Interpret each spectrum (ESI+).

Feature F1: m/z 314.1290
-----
  125.056 / 2
  130.067 / 2
  132.042 / 2
  132.074 / 2
  144.078 / 3
  146.068 / 4
  149.057 / 2
  166.073 / 2
  169.082 / 5
  171.982 / 2
  176.999 / 2
  181.076 / 13 C12H9N2+
  182.083 / 100
  183.090 / 11 C12H11N2+
  184.087 / 3
  236.959 / 2
  254.210 / 2
  271.170 / 2
  286.137 / 2
  314.127 / 12 precursor
-----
Best ion formula, uncertain: C20H16N3O+. (p = 0.58). RT = 3.7 min.
Candidates for C20H15N3O [M+H]+, with the chance of each: 3-(9H-pyrido[3,4-b]indol-1-ylmethyl)-1,3-dihydroindol-2-one, O=C1Nc2ccccc2C1Cc1nccc2c1[nH]c1ccccc12: 0.20; not listed: 0.80

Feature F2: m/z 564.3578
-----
  117.090 / 5 C6H13O2+
  131.068 / 3
  133.086 / 100 C6H13O3+ (*CCOCCOCCO)
  134.089 / 8
  175.100 / 5
  177.111 / 50 C8H17O4+ (*CCOCCOCCOCCO)
  178.110 / 4
  202.027 / 4
  205.084 / 3
  219.127 / 3
  221.135 / 8
  222.142 / 3
  223.150 / 3
  232.045 / 3
  238.039 / 3
  239.151 / 4
  283.174 / 4
  286.107 / 3
  309.194 / 3
  318.131 / 3
  352.998 / 3
  366.133 / 3
  371.229 / 4 C16H35O9+ (*OCCOCCOCCOCCOCCOCCOCCOCCO)
  390.070 / 3
  504.255 / 3
  547.333 / 21 C24H51O13+
  548.339 / 5
  564.363 / 5 precursor
-----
[M+NH4]+ of C24H50O13, probably dodecaethylene glycol, OCCOCCOCCOCCOCCOCCOCCOCCOCCOCCOCCOCCO. Class: Organooxygen compounds. (p = 0.79). RT = 3.2 min.
Candidates for C24H50O13 [M+NH4]+, with the chance of each: dodecaethylene glycol, OCCOCCOCCOCCOCCOCCOCCOCCOCCOCCOCCOCCO: 0.79; not listed: 0.21

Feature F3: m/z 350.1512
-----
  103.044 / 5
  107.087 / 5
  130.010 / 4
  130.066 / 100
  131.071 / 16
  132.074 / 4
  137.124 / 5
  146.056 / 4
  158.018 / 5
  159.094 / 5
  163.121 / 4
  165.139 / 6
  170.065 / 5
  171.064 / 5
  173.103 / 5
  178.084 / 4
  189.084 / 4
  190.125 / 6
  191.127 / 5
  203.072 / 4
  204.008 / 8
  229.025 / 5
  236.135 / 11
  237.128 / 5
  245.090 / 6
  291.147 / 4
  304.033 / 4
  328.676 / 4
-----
Low-mass fragments fit 165.139 C10H17N2+, 130.066 C9H8N+. RT = 3.1 min

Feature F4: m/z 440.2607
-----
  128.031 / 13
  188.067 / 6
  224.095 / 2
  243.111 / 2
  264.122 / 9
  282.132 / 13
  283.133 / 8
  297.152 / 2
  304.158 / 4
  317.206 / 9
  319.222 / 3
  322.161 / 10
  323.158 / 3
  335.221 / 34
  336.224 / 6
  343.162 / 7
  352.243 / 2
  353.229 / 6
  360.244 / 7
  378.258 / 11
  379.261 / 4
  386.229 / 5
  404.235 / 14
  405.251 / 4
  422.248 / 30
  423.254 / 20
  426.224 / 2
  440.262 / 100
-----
Losses from the precursor: H2O to 422.248, 3 H2O to 386.229. RT = 3.9 min

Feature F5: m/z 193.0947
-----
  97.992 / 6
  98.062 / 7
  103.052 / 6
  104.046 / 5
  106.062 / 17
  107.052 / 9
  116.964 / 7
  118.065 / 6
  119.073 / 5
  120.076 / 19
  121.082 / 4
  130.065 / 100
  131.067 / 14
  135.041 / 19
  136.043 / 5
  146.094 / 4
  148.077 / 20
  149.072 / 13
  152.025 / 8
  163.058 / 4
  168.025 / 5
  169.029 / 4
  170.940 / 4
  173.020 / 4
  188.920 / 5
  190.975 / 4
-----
No annotation. RT = 2.6 min

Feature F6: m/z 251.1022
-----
  102.053 / 15 C4H8NO2+
  113.022 / 17
  117.056 / 4
  118.063 / 13
  120.043 / 16
  130.050 / 2
  132.044 / 16 C8H6NO+
  136.073 / 4
  145.994 / 3
  146.061 / 100 C9H8NO+
  147.061 / 8
  164.073 / 4
  174.027 / 2
  174.054 / 41 C10H8NO2+
  175.059 / 8
  206.087 / 3
-----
[M+H]+ of C12H14N2O4, probably 2-acetamido-4-(2-aminophenyl)-4-oxobutanoic acid, CC(=O)NC(CC(=O)c1ccccc1N)C(=O)O. (p = 0.80). RT = 3.2 min.
Candidates for C12H14N2O4 [M+H]+, with the chance of each: 2-acetamido-4-(2-aminophenyl)-4-oxobutanoic acid, CC(=O)NC(CC(=O)c1ccccc1N)C(=O)O: 0.80; not listed: 0.20

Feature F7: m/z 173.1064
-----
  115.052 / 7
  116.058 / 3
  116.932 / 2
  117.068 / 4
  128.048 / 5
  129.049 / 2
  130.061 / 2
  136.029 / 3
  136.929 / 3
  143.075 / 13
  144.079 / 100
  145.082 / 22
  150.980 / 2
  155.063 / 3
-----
Tentative formulas, best first: C11H13N2+ (score 0.65, explains 32%). The first would be C11H12N2 as [M+H]+. Under C11H13N2+: fragments: 144.079 C10H10N+, 128.048 C9H6N+. RT = 2.3 min

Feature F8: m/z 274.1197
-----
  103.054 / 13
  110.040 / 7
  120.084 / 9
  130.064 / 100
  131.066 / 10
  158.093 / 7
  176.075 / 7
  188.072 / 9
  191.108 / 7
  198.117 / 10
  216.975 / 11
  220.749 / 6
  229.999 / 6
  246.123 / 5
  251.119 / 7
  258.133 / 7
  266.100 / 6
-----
Low-mass fragments fit 103.054 C8H7+. Tentative formulas, best first: C12H21NO4P+ (score 0.21, explains 55%); C14H16N3O3+ (score 0.09, explains 44%). RT = 1.6 min

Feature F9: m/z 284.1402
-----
  117.066 / 7 C4H9N2O2+
  123.054 / 6 C6H7N2O+
  123.114 / 8
  128.063 / 7
  128.986 / 9
  130.063 / 9
  137.042 / 7
  143.085 / 7 C11H11+
  144.081 / 100 C10H10N+
  149.089 / 6
  157.015 / 7
  157.074 / 9
  163.109 / 7
  166.085 / 7 C9H12NO2+
  167.053 / 9
  177.012 / 6
  177.164 / 6
  199.075 / 6 C13H11O2+
  222.146 / 6
  224.117 / 8 C14H14N3+
  232.013 / 7
  234.092 / 8
  247.099 / 8
  257.071 / 7
  264.077 / 9
  267.121 / 7
  282.150 / 7
  284.137 / 10 precursor
-----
Best ion formula, uncertain: C16H18N3O2+. (p = 0.69). RT = 2.8 min.
Candidates for C16H17N3O2 [M+H]+, with the chance of each: Dazmegrel, Cc1c(Cn2ccnc2)c2ccccc2n1CCC(=O)O: 0.32; not listed: 0.68

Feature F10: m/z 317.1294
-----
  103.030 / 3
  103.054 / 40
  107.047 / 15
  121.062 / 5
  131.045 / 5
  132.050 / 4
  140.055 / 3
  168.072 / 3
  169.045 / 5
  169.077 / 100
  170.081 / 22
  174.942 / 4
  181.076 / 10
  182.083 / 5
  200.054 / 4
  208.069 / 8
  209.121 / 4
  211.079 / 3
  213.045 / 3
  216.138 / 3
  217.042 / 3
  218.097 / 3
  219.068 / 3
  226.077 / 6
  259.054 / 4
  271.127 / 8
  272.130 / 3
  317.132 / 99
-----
Tentative formulas, best first: C17H18FN2O3+ (score 0.67, explains 76%). The first would be C17H17FN2O3 as [M+H]+. Under C17H18FN2O3+: assigned ions: 169.045 C12H6F+, 131.045 C4H7N2O3+, 121.062 C3H9N2O3+. RT = 3.8 min

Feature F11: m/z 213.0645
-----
  130.062 / 3
  140.051 / 15
  141.057 / 4
  154.074 / 3
  167.060 / 20 C11H7N2+
  168.060 / 10
  185.070 / 100 C11H9N2O+
  186.073 / 14
  213.065 / 7 precursor
-----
Likely formula C12H8N2O2 ([M+H]+, ion C12H9N2O2+). A better scan would help confirm this. (p = 0.84). RT = 2.5 min

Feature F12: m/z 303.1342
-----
  181.077 / 3
  182.085 / 3
  195.092 / 100 C13H11N2+
  196.095 / 13
  206.084 / 6
  207.091 / 10 C14H11N2+
  208.099 / 4
  224.094 / 5
  267.115 / 4
  285.124 / 24 C16H17N2O3+
  286.129 / 6
  303.134 / 2 precursor
-----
Tentatively Aspergillspin B, OCC(O)C(O)CC(O)c1nccc2c1[nH]c1ccccc12 (C16H18N2O4, [M+H]+). Class: Harmala alkaloids. (p = 0.63). RT = 2.2 min.
Candidates for C16H18N2O4 [M+H]+, with the chance of each: Aspergillspin B, OCC(O)C(O)CC(O)c1nccc2c1[nH]c1ccccc12: 0.63; not listed: 0.37

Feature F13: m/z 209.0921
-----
  103.056 / 19
  120.080 / 100 C8H10N+
  123.076 / 5
  131.087 / 4
  146.058 / 6 C9H8NO+
  152.105 / 4
  152.133 / 5
  154.077 / 6
  155.152 / 10
  162.098 / 7
  164.107 / 4
  175.991 / 4
  183.143 / 6
  187.116 / 5
  192.096 / 4
  194.990 / 7
-----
Likely formula C10H12N2O3 ([M+H]+, ion C10H13N2O3+). (p = 0.81). RT = 2.5 min.
Candidates for C10H12N2O3 [M+H]+, with the chance of each: N-carbamoylphenylalanine, NC(=O)NC(Cc1ccccc1)C(=O)O: 0.17; not listed: 0.83

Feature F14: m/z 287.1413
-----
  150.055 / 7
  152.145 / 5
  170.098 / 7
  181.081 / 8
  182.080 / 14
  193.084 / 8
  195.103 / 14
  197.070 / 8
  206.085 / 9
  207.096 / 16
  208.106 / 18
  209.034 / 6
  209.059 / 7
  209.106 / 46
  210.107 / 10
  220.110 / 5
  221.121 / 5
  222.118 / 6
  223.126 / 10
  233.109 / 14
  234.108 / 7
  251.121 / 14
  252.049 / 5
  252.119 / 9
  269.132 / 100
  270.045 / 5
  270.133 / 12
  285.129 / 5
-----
Likely calcium adduct ion: CaC15H23N2O+. (p = 0.71). RT = 2.6 min

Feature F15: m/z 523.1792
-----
  156.084 / 10
  170.091 / 8 C7H12N3O2+
  190.961 / 7
  215.081 / 7 C12H11N2O2+
  227.081 / 7
  229.038 / 10
  243.053 / 7
  245.018 / 6
  247.067 / 7
  254.050 / 7
  261.105 / 8
  269.141 / 7
  270.980 / 8
  273.082 / 100
  274.059 / 6
  274.094 / 9 C15H13N3NaO+
  276.085 / 9
  300.163 / 7
  327.182 / 6
  333.971 / 6
  346.177 / 8
  355.216 / 6
  370.132 / 6
  373.133 / 6
  377.079 / 7
  377.103 / 8
  436.215 / 8
  460.950 / 6
-----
[2M+Na]+ of C12H14N2O4, probably 2-acetamido-4-(2-aminophenyl)-4-oxobutanoic acid, CC(=O)NC(CC(=O)c1ccccc1N)C(=O)O. Class: Organooxygen compounds. Another ion of the same compound would help confirm this. (p = 0.78). RT = 3.2 min

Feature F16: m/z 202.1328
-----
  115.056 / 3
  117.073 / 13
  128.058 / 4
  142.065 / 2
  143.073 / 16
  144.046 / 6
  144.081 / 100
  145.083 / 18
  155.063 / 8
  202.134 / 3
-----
Low-mass fragments fit 144.081 C10H10N+. Tentative formulas, best first: C12H16N3+ (score 0.18, explains 36%). RT = 2.3 min

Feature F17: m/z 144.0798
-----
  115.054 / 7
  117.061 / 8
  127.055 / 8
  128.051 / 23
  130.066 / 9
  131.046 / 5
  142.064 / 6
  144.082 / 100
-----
The ion is C10H10N+. RT = 2.3 min

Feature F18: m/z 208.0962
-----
  103.054 / 27 C8H7+
  107.039 / 7
  108.056 / 9
  117.065 / 9
  118.068 / 10
  120.079 / 100 C8H10N+
  121.083 / 23
  144.097 / 8
  158.994 / 9
  164.100 / 8
  176.979 / 6
  177.073 / 7
  181.094 / 10
  184.960 / 5
  194.993 / 6
  204.945 / 7
-----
Likely formula C11H13NO3 ([M+H]+, ion C11H14NO3+). A better scan would help confirm this. (p = 0.85). RT = 2.9 min.
Candidates for C11H13NO3 [M+H]+, with the chance of each: N-acetylphenylalanine, CC(=O)NC(Cc1ccccc1)C(=O)O: 0.23; not listed: 0.77

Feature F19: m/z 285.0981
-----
  103.053 / 100 C8H7+
  107.049 / 29 C7H7O+
  110.105 / 8
  114.007 / 10
  121.029 / 6 C7H5O2+
  131.048 / 25 C9H7O+
  131.074 / 6
  132.058 / 7
  137.045 / 90 C5H5N4O+
  138.044 / 9
  143.078 / 7
  144.077 / 10
  152.069 / 7
  155.061 / 8 C10H7N2+
  155.077 / 7
  157.072 / 7
  157.994 / 8
  169.077 / 14
  176.073 / 8
  184.083 / 7
  197.061 / 6
  208.066 / 6
  211.086 / 8 C13H11N2O+
  219.149 / 8
  222.101 / 7
  238.222 / 8
  265.142 / 6
  285.097 / 11 precursor
-----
Likely formula C14H12N4O3 ([M+H]+, ion C14H13N4O3+). (p = 0.81). RT = 2.8 min

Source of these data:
Organism: Actinomycetes
Preparation in this study: Actinomycete culture extracts (ethyl acetate, DCM/MeOH and other fractions); UltiMate 3000 UPLC with Bruker Maxis Q-TOF, ESI.
Title: T ISH SEVEN STRAIN MODELLING
